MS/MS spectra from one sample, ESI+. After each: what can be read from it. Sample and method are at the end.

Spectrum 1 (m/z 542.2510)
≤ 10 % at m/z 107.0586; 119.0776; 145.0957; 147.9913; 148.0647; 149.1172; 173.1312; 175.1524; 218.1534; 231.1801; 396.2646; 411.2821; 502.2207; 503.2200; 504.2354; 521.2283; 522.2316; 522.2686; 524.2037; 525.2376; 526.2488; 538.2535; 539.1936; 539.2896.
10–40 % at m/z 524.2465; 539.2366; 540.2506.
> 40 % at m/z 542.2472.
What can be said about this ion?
Low-mass fragments fit 149.1172 C7H17O3+, 145.0957 C6H13N2O2+. Observed at 4.5 min.

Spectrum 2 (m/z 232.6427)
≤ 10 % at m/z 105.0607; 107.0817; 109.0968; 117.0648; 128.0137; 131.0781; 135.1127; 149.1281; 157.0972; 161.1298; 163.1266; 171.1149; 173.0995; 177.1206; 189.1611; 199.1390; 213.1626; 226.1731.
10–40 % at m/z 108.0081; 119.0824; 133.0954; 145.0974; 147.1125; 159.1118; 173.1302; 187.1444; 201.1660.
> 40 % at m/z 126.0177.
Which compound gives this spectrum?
No annotation. Observed at 4.6 min.

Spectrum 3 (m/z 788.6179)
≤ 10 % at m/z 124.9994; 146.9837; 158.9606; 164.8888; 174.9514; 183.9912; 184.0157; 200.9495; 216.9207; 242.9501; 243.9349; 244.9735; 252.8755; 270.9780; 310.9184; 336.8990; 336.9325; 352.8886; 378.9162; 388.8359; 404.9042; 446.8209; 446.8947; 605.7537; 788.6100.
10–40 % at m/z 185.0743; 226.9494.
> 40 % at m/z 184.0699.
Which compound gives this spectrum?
Ion formula C44H87NO8P+; adduct and structure open. Observed at 9.1 min.

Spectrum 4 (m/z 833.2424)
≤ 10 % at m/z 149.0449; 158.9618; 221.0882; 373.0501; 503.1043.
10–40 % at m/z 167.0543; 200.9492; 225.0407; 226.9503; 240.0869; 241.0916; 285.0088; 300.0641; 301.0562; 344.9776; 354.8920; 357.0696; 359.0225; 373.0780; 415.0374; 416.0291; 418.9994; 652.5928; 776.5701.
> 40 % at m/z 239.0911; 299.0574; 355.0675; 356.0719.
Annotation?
Likely siloxane background ion. (p = 0.95). Observed at 9.3 min.

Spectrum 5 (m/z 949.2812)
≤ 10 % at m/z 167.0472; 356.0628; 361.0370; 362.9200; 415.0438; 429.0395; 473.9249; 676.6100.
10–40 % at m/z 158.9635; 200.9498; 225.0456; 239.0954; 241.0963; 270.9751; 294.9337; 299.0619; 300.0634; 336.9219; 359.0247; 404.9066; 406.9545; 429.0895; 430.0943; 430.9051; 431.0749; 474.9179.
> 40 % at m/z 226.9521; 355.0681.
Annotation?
Likely siloxane background ion. A better scan would help confirm this. (p = 0.93). Observed at 11.5 min.

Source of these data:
Source given for the study: animalia
Instrument: maXis
Preparation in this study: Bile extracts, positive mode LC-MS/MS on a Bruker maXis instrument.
Method: positive mode LC-MS/MS, maXis
Material: bile
Study: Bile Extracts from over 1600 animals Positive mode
